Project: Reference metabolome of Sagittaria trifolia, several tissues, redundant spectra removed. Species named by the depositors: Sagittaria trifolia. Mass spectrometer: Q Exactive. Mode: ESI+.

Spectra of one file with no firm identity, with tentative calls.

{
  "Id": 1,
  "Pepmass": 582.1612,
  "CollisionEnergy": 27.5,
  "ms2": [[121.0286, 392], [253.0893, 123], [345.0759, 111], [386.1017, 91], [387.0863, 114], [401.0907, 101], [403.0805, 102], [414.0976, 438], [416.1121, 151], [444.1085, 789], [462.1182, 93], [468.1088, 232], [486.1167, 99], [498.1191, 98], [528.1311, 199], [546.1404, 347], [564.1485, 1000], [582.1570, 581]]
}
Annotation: Precursor loses 2 H2O to 546.1404, 3 H2O to 528.1311. No formula scored well. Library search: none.

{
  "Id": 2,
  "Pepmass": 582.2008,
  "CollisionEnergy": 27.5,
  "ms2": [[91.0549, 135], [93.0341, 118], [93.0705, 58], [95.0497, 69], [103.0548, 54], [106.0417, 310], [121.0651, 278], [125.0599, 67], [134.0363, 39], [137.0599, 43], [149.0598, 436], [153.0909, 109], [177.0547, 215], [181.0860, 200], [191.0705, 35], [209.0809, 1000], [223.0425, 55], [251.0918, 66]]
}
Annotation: Ranked ion formulas (unconfirmed): C21H37NNaO16+ (score 0.66, explains 94%). If right, neutral C21H37NO16, [M+Na]+. Under C21H37NNaO16+: peaks explained: 251.0918 C13H15O5+, 223.0425 C5H12NaO8+, 209.0809 C11H13O4+, 181.0860 C10H13O3+, 177.0547 C10H9O3+, 153.0909 C9H13O2+, 149.0598 C9H9O2+, 137.0599 C8H9O2+, 125.0599 C7H9O2+, 121.0651 C8H9O+, 103.0548 C8H7+, 95.0497 C6H7O+, 93.0705 C7H9+, 93.0341 C6H5O+, 91.0549 C7H7+. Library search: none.

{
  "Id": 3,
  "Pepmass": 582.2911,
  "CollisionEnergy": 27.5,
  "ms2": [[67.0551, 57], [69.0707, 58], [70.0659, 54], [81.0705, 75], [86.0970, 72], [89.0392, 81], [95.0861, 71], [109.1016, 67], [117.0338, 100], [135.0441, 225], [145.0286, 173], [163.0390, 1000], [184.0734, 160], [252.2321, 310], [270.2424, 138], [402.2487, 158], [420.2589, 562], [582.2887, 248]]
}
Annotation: Best ion formula, uncertain: C29H44NO11+. Estimated probability 0.81.
Assigned peaks: 582.2887: C29H44NO11+ precursor; 420.2589: C20H38NO8+; 402.2487: C20H36NO7+; 270.2424: C16H32NO2+; 252.2321: C16H30NO+; 184.0734: C9H12O4+•; 163.0390: C9H7O3+; 145.0286: C9H5O2+; 135.0441: C8H7O2+; 117.0338: C8H5O+; 109.1016: C8H13+; 95.0861: C7H11+; 89.0392: C7H5+; 86.0970: C5H12N+; 81.0705: C6H9+; 70.0659: C4H8N+; 69.0707: C5H9+; 67.0551: C5H7+
